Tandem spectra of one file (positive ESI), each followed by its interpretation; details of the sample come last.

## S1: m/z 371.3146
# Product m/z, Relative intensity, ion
57.0702, 20, C4H9+ (*CCCC)
71.0856, 29, C5H11+
97.0285, 40, C5H5O2+
101.0598, 58, C5H9O2+
111.0441, 53, C6H7O2+
129.0547, 88, C6H9O3+
136.0619, 78, 
147.0652, 100, C6H11O4+
151.0725, 10, 
300.0762, 22, 
Result: Likely Di(2-ethylhexyl) adipate, CCCCC(CC)COC(=O)CCCCC(=O)OCC(CC)CCCC (C22H42O4, [M+H]+). Class: Fatty Acyls. tR 22 s.
Ranked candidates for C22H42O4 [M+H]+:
  Di(2-ethylhexyl) adipate, CCCCC(CC)COC(=O)CCCCC(=O)OCC(CC)CCCC, p=85%
  something else, p=15%

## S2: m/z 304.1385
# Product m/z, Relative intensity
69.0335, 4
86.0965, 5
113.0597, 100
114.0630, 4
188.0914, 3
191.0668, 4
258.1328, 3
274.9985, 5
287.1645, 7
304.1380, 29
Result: Tentative formulas, best first: C13H22NO7+ (score 0.63, explains 69%). Assuming C13H22NO7+: fragments: 113.0597 C6H9O2+, 86.0965 C5H12N+. tR 22 s.

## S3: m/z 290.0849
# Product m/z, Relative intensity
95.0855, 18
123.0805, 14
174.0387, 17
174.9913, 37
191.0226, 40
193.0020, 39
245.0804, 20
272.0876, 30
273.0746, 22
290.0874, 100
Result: Likely metal adduct ion. tR 23 s.

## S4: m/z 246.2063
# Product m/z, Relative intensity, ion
62.0603, 7, C2H8NO+
73.0285, 7, C3H5O2+
86.0965, 15, C5H12N+
102.0914, 30, C5H12NO+
106.0863, 7, C4H12NO2+
113.0346, 4, 
123.1169, 3, C9H15+
146.1176, 17, C7H16NO2+
151.0729, 6, 
246.2065, 100, precursor
Result: Ion formula probably C13H28NO3+. tR 23 s.
Ranked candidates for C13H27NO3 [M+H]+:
  CC1(C)CC(O)CC(C)(C)N1CCOCCO (in silico), p=7%
  CC(C)(O)CON1C(C)(C)CC(O)CC1(C)C, p=4%
  something else, p=89%

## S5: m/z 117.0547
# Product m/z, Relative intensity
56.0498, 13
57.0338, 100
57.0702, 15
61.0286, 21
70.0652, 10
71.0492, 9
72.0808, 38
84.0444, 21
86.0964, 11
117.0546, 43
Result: Mass differences fit C2H4O2 to 57.0338. By mass alone: 71.0492 C4H7O+, 61.0286 C2H5O2+, 57.0702 C4H9+, 57.0338 C3H5O+, 56.0498 C3H6N+. tR 24 s.

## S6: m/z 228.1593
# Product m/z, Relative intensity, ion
84.0808, 39, C5H10N+
86.0964, 13, C5H12N+
100.1121, 13, C6H14N+
109.1012, 13, C8H13+
112.0393, 21, C5H6NO2+
114.0915, 8, C6H12NO+
175.9768, 11, 
183.0768, 9, 
211.0717, 16, 
228.1593, 100, precursor
Result: Ion formula probably C12H22NO3+. tR 24 s.

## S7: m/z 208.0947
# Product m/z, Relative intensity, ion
84.9597, 39, 
98.0601, 27, C5H8NO+
120.0808, 26, C8H10N+
124.0733, 31, C5H11NNaO+
135.0441, 23, C8H7O2+
143.9968, 25, 
144.0655, 100, C6H10NO3+
149.0233, 20, 
151.0390, 20, 
208.0966, 32, precursor
Result: C9H15NNaO3+; most likely C9H15NO3 as [M+Na]+. No structure assigned. This ion alone may not settle the call. tR 24 s.

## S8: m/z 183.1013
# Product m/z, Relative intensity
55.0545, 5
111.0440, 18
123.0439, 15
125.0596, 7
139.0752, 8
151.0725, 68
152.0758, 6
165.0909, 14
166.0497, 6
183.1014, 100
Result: C10H15O3+; most likely C10H14O3 as [M+H]+. No structure assigned. tR 24 s.

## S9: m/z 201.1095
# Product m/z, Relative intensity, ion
81.0335, 5, 
96.0443, 5, 
102.0914, 12, 
114.0550, 6, 
139.0727, 85, 
142.0499, 12, 
151.0727, 100, 
169.0833, 11, 
183.0994, 14, C6H11N6O+
201.1082, 6, precursor
Result: C6H13N6O2+; most likely C6H12N6O2 as [M+H]+. No structure assigned. This scan alone may not settle the call. tR 25 s.
Ranked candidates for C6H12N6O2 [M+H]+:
  COCNc1nc(N)nc(NCO)n1, p=17%
  something else, p=83%

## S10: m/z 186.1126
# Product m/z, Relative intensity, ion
57.0702, 100, C4H9+
81.0699, 24, C6H9+
85.0284, 51, C4H5O2+
102.0550, 88, C4H8NO2+
102.0914, 96, C5H12NO+
121.1012, 20, 
127.0391, 80, C6H7O3+
128.9508, 13, 
140.0707, 30, C7H10NO2+
146.9613, 14, 
Result: C9H16NO3+; most likely C9H15NO3 as [M+H]+. No structure assigned. tR 25 s.
Ranked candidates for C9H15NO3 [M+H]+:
  CC(=O)CC(=O)NC(=O)CC(C)C (in silico), p=7%
  2-methyl-N-(3-oxobutanoyl)butanamide, CCC(C)C(=O)NC(=O)CC(C)=O, p=6%
  N-(3-oxobutanoyl)pentanamide, CCCCC(=O)NC(=O)CC(C)=O, p=4%
  something else, p=83%

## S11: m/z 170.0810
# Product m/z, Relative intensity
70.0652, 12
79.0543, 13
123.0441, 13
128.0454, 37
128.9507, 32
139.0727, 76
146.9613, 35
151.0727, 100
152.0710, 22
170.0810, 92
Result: Ion formula probably C8H12NO3+. tR 25 s.

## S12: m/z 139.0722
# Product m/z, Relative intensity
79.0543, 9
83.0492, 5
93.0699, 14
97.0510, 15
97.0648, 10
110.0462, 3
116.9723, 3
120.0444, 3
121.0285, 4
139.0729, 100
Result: Ion formula C4H7N6+; adduct and structure open. This scan alone may not settle the call. tR 27 s.

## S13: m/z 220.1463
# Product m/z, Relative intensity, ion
57.0701, 2, 
80.0262, 22, C2H7ClN+
81.0699, 1, 
85.0648, 5, C5H9O+
90.0549, 2, 
120.0575, 65, C5H11ClN+
121.0608, 2, 
123.1168, 6, C9H15+
164.0836, 4, C7H15ClNO+
220.1463, 100, precursor
Result: C11H23ClNO+; most likely C11H22ClNO as [M+H]+. No structure assigned. Class: Piperidines. tR 27 s.
Ranked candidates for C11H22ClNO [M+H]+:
  CC1(C)CC(O)CC(C)(C)N1CCCl (in silico), p=18%
  something else, p=82%

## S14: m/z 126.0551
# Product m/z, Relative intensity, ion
81.0336, 2, C5H5O+
81.0699, 3, 
84.0444, 2, C4H6NO+
84.9597, 3, 
85.0509, 2, 
98.0601, 1, C5H8NO+
108.0444, 2, C6H6NO+
109.0285, 3, C6H5O2+
110.0237, 3, C5H4NO2+
126.0550, 100, precursor
Result: Ion formula C6H8NO2+; adduct and structure open. tR 28 s.

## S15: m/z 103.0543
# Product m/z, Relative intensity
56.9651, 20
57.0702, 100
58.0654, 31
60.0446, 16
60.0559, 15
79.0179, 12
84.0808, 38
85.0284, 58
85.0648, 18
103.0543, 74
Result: Unassigned. tR 28 s.

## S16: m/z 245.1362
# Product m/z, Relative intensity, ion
144.1020, 10, 
151.0727, 100, 
163.0726, 5, C6H7N6+
165.0883, 28, C6H9N6+
181.0829, 5, C6H9N6O+
181.0973, 8, 
183.0990, 4, C6H11N6O+
195.0989, 20, C7H11N6O+
205.0099, 6, 
213.1094, 13, C7H13N6O2+
Result: Ion formula probably C8H17N6O3+. This scan alone may not settle the call. tR 29 s.
Ranked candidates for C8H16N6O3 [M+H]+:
  COCNc1nc(NCO)nc(NCOC)n1, p=21%
  COCN(COC)c1nc(N)nc(NCO)n1, p=10%
  something else, p=69%

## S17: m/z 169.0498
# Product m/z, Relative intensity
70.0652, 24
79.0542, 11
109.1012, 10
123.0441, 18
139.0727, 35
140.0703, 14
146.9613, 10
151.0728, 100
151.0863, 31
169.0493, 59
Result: Mass differences fit CH2O2 to 123.0441. By mass alone: 123.0441 C7H7O2+, 79.0542 C6H7+. tR 29 s.

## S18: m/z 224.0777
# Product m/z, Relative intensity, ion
122.0545, 4, 
123.0441, 10, 
123.0576, 4, 
149.0234, 4, 
159.9691, 4, 
165.0910, 4, 
183.1016, 19, 
206.0672, 100, C8H8N5O2+
207.0704, 5, 
224.0776, 4, precursor
Result: C8H10N5O3+; most likely C8H9N5O3 as [M+H]+. No structure assigned. tR 29 s.

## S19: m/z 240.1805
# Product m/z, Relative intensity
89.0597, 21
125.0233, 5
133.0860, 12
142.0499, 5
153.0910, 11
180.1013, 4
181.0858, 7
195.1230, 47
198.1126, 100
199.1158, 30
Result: Ion formula probably C10H26NO5+. This scan alone may not settle the call. Much of the strong signal is not assigned to this ion. tR 30 s.

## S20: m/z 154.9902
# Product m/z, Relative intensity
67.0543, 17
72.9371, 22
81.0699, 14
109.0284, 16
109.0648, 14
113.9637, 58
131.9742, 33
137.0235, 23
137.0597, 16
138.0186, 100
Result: Probably not a sample metabolite as such: iron adduct ion, FeC4H7N2O+. tR 30 s.

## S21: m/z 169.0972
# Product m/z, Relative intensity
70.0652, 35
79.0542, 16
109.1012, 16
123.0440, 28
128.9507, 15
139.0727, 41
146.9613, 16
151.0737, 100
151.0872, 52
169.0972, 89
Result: Ion formula probably C8H13N2O2+. tR 30 s.

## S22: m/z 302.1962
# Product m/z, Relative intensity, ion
62.0603, 4, C2H8NO+
81.0699, 5, C6H9+
102.0914, 63, C5H12NO+
123.1169, 20, C9H15+
145.0496, 8, C6H9O4+
156.1020, 11, C8H14NO2+
162.0761, 15, C6H12NO4+
202.1075, 49, C9H16NO4+
261.0759, 6, 
302.1962, 100, precursor
Result: Tentatively CC1(C)CC(O)CC(C)(C)N1CCOC(=O)CCC(=O)O or a related isomer (C15H27NO5, [M+H]+). tR 31 s.
Ranked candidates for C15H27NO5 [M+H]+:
  CC1(C)CC(O)CC(C)(C)N1CCOC(=O)CCC(=O)O, p=29%
  CC1(C)CC(OC(=O)CCC(=O)O)CC(C)(C)N1CCO, p=3%
  something else, p=68%

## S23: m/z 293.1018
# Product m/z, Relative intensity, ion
97.0049, 10, 
100.0757, 24, 
136.0619, 25, 
197.0586, 6, 
201.0912, 7, C13H13O2+
215.0688, 6, 
229.0861, 24, C14H13O3+
257.0808, 100, C15H13O4+
258.0840, 9, 
275.0912, 29, C15H15O5+
Result: Likely Altenuene, COc1cc(O)c2c(c1)C1=CC(O)C(O)CC1(C)OC2=O (C15H16O6, [M+H]+). tR 31 s.
Ranked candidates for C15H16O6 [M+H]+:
  Altenuene, COc1cc(O)c2c(c1)C1=CC(O)C(O)CC1(C)OC2=O, p=89%
  something else, p=11%

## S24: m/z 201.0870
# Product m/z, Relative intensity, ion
86.0600, 7, C4H8NO+
127.0866, 8, C6H11N2O+
139.0726, 76, 
139.0862, 24, C7H11N2O+
140.0704, 23, C7H10NO2+
151.0727, 19, 
155.0815, 100, C7H11N2O2+
157.0970, 7, C7H13N2O2+
165.0912, 8, 
183.0766, 82, C8H11N2O3+
Result: C8H13N2O4+; most likely C8H12N2O4 as [M+H]+. No structure assigned. tR 32 s.

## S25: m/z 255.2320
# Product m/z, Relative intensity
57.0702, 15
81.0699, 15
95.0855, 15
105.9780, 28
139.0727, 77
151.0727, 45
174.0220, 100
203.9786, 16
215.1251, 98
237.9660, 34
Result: Ion formula C16H31O2+; adduct and structure open. This scan alone may not settle the call. Much of the strong signal is not assigned to this ion. tR 32 s.

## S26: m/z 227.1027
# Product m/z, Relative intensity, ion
70.0652, 59, C4H8N+
84.0444, 25, C4H6NO+
116.0706, 32, C5H10NO2+
151.0727, 100, 
163.0729, 18, 
165.0884, 75, 
167.0700, 31, C9H11O3+
181.0973, 39, C9H13N2O2+
195.0990, 25, 
209.0922, 81, C10H13N2O3+
Result: C10H15N2O4+; most likely C10H14N2O4 as [M+H]+. No structure assigned. Class: Carboxylic acids and derivatives. tR 32 s.
Ranked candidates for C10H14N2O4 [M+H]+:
  PyroGlu-Pro, O=C1CCC(C(=O)N2CCCC2C(=O)O)N1, p=10%
  Cyclo(Pro-Glu), O=C(O)CCC1NC(=O)C2CCCN2C1=O, p=4%
  something else, p=86%

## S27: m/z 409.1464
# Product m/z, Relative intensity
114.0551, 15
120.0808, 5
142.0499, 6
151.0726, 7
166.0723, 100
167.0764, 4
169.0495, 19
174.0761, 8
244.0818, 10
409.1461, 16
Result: Tentative formulas, best first: C16H21N6O7+ (score 0.52, explains 96%). The first would be C16H20N6O7 as [M+H]+. Assuming C16H21N6O7+: fragment formulas: 244.0818 C10H14NO6+, 174.0761 C7H12NO4+, 169.0495 C8H9O4+, 166.0723 C6H8N5O+, 142.0499 C6H8NO3+, 120.0808 C8H10N+, 114.0551 C5H8NO2+. tR 32 s.

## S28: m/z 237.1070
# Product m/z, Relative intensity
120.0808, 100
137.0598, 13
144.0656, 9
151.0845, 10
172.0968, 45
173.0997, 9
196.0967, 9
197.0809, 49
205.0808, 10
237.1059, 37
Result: Ion formula C7H14N6NaO2+; adduct and structure open. This ion alone may not settle the call. Much of the strong signal is not assigned to this ion. tR 33 s.

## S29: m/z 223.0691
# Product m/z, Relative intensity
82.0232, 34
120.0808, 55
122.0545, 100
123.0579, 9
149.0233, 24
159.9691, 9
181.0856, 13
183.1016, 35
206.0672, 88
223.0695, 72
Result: Ion formula C8H12N2NaO4+; adduct and structure open. This ion alone may not settle the call. tR 33 s.

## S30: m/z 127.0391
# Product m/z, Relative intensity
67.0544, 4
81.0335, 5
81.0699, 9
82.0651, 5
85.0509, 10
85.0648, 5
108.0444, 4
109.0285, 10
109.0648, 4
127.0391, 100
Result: Ion formula C6H7O3+; adduct and structure open. tR 33 s.

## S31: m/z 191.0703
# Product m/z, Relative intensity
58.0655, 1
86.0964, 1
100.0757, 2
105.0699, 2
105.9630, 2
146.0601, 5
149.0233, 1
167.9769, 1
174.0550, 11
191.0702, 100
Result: Mass differences fit C3H6 to 149.0233, C3H2O3 to 105.0699. By mass alone: 105.0699 C8H9+, 100.0757 C5H10NO+, 86.0964 C5H12N+, 58.0655 C3H8N+. tR 34 s.

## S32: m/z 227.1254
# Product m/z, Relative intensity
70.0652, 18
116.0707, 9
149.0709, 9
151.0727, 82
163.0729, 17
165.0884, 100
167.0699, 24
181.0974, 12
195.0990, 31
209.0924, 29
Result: Mass differences fit CH4O to 195.0990. By mass alone: 70.0652 C4H8N+. tR 34 s.

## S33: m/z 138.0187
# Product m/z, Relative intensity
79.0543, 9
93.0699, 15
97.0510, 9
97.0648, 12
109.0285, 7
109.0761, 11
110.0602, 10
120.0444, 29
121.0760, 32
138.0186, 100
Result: Ion formula probably C6H4NO3+. May be an in-source fragment. tR 34 s.

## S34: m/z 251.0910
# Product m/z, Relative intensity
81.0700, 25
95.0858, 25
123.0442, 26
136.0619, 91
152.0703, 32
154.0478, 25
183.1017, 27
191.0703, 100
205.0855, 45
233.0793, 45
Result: Mass differences fit H2O to 233.0793, CH2O2 to 205.0855, C2H4O2 to 191.0703. By mass alone: 123.0442 C7H7O2+, 95.0858 C7H11+, 81.0700 C6H9+. tR 35 s.

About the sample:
Sample origin: Alternaria
Mass spectrometer: Q Exactive
Time: 3 weeks
Extract: ethyl acetate
Material: fungal culture extract
Method: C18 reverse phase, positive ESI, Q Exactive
Data set: Chemical and Genetic Fungal Diversity
